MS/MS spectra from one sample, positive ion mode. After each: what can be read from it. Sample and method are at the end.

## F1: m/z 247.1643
mid, 5-20%: 125.0883	148.0844	206.1353	247.1652 [C12H19N6+ precursor]. top, 50-100%: 124.0856 [C6H10N3+].
ID: Ion formula probably C12H19N6+. This scan alone may not settle the call. RT 7.3 min.

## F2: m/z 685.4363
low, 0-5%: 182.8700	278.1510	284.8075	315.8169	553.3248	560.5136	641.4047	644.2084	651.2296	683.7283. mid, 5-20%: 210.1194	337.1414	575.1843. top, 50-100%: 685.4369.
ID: Composition C42H63NaO4P+; not identified further. Another ion of the same compound would help confirm this. RT 6.3 min.

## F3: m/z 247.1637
low, 0-5%: 230.1364. mid, 5-20%: 80.9475	125.0872	126.1611	162.9519	189.1065. high, 20-50%: 247.1605. top, 50-100%: 124.0863 [C6H10N3+].
ID: Composition C12H19N6+; not identified further. This scan alone may not settle the call. RT 6.7 min.

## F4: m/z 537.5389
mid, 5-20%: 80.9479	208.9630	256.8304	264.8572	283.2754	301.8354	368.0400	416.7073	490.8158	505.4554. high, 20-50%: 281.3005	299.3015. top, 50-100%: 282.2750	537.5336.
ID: Ion formula probably C34H69N2O2+. Much of the strong signal is not assigned to this ion. RT 6.0 min.

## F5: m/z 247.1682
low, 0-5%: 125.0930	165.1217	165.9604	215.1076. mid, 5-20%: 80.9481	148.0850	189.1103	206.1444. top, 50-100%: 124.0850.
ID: Ion formula probably C12H19N6+. This scan alone may not settle the call. Much of the strong signal is not assigned to this ion. RT 6.9 min.

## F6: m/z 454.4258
mid, 5-20%: 80.9497	85.0982	101.0620	184.8889	219.1702	267.0097	391.2161	409.4071 [C27H53O2+]. high, 20-50%: 138.1280 [C9H16N+]	166.1192	184.1318 [C10H18NO2+]	270.3095. top, 50-100%: 436.4135 [C28H54NO2+]	437.4185.
ID: Ion formula probably C28H56NO3+. RT 5.9 min.

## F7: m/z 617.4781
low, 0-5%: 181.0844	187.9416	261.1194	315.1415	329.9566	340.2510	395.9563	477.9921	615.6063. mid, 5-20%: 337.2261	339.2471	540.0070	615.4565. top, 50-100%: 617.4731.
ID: Ion formula probably C36H66NaO6+. This scan alone may not settle the call. RT 5.8 min.

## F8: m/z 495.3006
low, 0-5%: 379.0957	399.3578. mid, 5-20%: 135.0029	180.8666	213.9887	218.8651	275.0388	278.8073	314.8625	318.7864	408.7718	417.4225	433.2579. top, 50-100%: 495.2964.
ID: Composition C29H45NaO3P+; not identified further. Another ion of the same compound would help confirm this. RT 5.9 min.

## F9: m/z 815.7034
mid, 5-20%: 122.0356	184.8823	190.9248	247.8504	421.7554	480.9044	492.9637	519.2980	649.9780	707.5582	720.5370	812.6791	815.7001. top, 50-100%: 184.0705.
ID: Ion formula probably C47H96N2O6P+. RT 6.0 min.

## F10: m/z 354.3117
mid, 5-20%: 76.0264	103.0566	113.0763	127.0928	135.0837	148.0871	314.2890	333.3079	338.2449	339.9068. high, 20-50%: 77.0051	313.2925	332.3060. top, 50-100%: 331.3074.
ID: No formula scored well. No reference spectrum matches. RT 5.7 min.

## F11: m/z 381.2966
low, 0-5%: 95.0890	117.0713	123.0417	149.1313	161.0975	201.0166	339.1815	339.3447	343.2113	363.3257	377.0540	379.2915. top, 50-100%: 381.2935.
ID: Composition C21H42NaO4+; not identified further. Another ion of the same compound would help confirm this. RT 5.5 min.

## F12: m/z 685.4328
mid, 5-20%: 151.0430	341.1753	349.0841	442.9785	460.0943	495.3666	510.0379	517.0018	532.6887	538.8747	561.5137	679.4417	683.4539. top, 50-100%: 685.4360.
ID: Composition C42H63NaO4P+; not identified further. Another ion of the same compound would help confirm this. RT 6.3 min.

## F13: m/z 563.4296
low, 0-5%: 281.2919	327.3480	328.3383	561.2445. mid, 5-20%: 247.1662 [C14H24NaO2+]	282.2823	299.3043	309.3283	310.3060	340.2570	561.1350	561.4144. high, 20-50%: 339.2491. top, 50-100%: 563.4277 [C32H60NaO6+ precursor].
ID: Likely formula C32H60O6 ([M+Na]+, ion C32H60NaO6+). This scan alone may not settle the call. RT 5.5 min.

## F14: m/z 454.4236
mid, 5-20%: 121.1006 [C9H13+]	138.1256	175.0370	185.1342	271.3157	408.4137	413.2665	438.4206. high, 20-50%: 437.4134. top, 50-100%: 166.1201	184.1318 [C10H18NO2+]	270.3162 [C18H40N+]	436.4142 [C28H54NO2+]	454.4229 [C28H56NO3+ precursor].
ID: Composition C28H56NO3+; not identified further. This scan alone may not settle the call. RT 5.9 min.

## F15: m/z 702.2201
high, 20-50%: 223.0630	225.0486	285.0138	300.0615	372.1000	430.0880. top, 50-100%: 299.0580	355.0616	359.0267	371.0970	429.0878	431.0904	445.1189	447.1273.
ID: Likely siloxane background ion. This scan alone may not settle the call. RT 6.0 min.

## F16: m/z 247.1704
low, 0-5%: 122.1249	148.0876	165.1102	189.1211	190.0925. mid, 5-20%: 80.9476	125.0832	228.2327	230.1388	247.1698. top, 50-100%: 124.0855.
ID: Ion formula probably C16H23O2+. This scan alone may not settle the call. Much of the strong signal is not assigned to this ion. RT 7.2 min.

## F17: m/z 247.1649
mid, 5-20%: 80.9436	125.0937	148.0851 [C8H10N3+]	165.1132 [C8H13N4+]	206.1376 [C10H16N5+]	247.1649 [C12H19N6+ precursor]. top, 50-100%: 124.0863 [C6H10N3+].
ID: Ion formula probably C12H19N6+. This scan alone may not settle the call. RT 5.7 min.

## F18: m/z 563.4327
low, 0-5%: 97.1012 [C7H13+]	283.2725	299.3025	327.3307	560.4215. mid, 5-20%: 247.1630	265.2478 [C16H34NaO+]	282.2848	310.3066	311.3138	561.4191. high, 20-50%: 340.2526. top, 50-100%: 339.2499	563.4264 [C32H60NaO6+ precursor].
ID: Likely formula C32H60O6 ([M+Na]+, ion C32H60NaO6+). This scan alone may not settle the call. RT 5.5 min.

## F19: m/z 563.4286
low, 0-5%: 266.1803	281.2936	299.3036	301.9076	309.3214	559.4947	560.1290. mid, 5-20%: 247.1663 [C14H24NaO2+]	282.2768	310.3095	561.4156. high, 20-50%: 339.2497	340.2517. top, 50-100%: 563.4266 [C32H60NaO6+ precursor].
ID: Likely formula C32H60O6 ([M+Na]+, ion C32H60NaO6+). This scan alone may not settle the call. RT 5.5 min.

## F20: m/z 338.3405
low, 0-5%: 81.0687 [C6H9+]	83.0852 [C6H11+]	109.1003 [C8H13+]	111.1158 [C8H15+]	128.1048	135.1152 [C10H15+]	142.1203	149.1298	240.2301 [C15H30NO+]. mid, 5-20%: 97.1001 [C7H13+]	303.3044 [C22H39+]	322.3184. high, 20-50%: 321.3141 [C22H41O+]. top, 50-100%: 338.3412 [C22H44NO+ precursor].
ID: Tentatively the lipid FA 22:1 amide (C22H43NO, [M+H]+). RT 5.9 min.

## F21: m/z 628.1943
mid, 5-20%: 266.9961 [C7H7O11+]	297.0782	359.0271	373.0885 [C19H17O8+]	429.0855 [C14H21O15+]	445.1201 [C15H25O15+]	446.1230 [C25H20NO7+]. high, 20-50%: 285.0080 [C7H9O12+]	299.0579	356.0662 [C7H18NO15+]	372.1042. top, 50-100%: 223.0609 [C11H11O5+]	355.0701	371.0983 [C16H19O10+].
ID: Ion formula probably C27H34NO16+. This scan alone may not settle the call. RT 5.7 min.

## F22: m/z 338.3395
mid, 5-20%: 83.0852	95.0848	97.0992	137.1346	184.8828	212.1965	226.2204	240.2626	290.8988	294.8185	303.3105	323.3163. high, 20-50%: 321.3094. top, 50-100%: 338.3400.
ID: Ion formula probably C22H44NO+. RT 5.9 min.

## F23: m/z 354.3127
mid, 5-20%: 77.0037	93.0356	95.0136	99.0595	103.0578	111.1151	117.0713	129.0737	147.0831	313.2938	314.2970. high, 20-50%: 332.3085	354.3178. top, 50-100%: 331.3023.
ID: Fragments with one fitting formula: 111.1151 C8H15+. No formula scored well. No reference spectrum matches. RT 5.7 min.

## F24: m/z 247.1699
low, 0-5%: 83.0594 [C4H7N2+]	93.0293	165.9591	205.9279. mid, 5-20%: 165.1137 [C8H13N4+]	206.1349. high, 20-50%: 125.0873	247.1718. top, 50-100%: 124.0850 [C6H10N3+].
ID: Composition C12H19N6+; not identified further. This scan alone may not settle the call. RT 7.1 min.

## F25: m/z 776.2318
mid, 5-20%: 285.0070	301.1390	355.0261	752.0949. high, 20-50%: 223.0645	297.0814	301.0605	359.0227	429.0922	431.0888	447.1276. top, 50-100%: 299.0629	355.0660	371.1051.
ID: Likely siloxane background ion. This scan alone may not settle the call. RT 6.4 min.

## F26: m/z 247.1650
low, 0-5%: 203.9060	229.1079. mid, 5-20%: 107.9647	125.0902	135.9563	149.0901	206.1404 [C10H16N5+]	247.1626. top, 50-100%: 124.0856 [C6H10N3+].
ID: Ion formula probably C12H19N6+. This scan alone may not settle the call. RT 7.3 min.

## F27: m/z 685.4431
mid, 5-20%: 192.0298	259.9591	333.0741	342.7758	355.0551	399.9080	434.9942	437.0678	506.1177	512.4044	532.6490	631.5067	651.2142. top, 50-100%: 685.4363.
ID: Ion formula probably C42H63NaO4P+. Another ion of the same compound would help confirm this. RT 6.2 min.

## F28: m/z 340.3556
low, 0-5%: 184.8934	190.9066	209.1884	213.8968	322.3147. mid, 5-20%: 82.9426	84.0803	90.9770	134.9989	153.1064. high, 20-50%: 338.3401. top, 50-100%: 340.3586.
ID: Ion formula probably C22H46NO+. This scan alone may not settle the call. RT 6.3 min.

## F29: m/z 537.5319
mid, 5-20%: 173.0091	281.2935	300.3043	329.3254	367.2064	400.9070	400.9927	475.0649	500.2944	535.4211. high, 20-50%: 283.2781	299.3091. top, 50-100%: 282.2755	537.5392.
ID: Composition C34H69N2O2+; not identified further. This scan alone may not settle the call. Much of the strong signal is not assigned to this ion. RT 6.0 min.

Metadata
Organism or sample type: Homo sapiens
Acquired on: maXis
Preparation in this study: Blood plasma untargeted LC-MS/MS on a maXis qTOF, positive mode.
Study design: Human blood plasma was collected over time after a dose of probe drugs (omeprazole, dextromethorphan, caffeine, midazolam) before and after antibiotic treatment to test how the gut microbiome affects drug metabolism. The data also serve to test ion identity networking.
This injection: material: blood plasma; time: 030 min after dosing; clinical group: after antibiotics; method: LC-MS/MS positive mode maXis; treatment: probe drugs (omeprazole, dextromethorphan, caffeine, midazolam)
Data set: INN - Drug Metabolism Blood
Keywords: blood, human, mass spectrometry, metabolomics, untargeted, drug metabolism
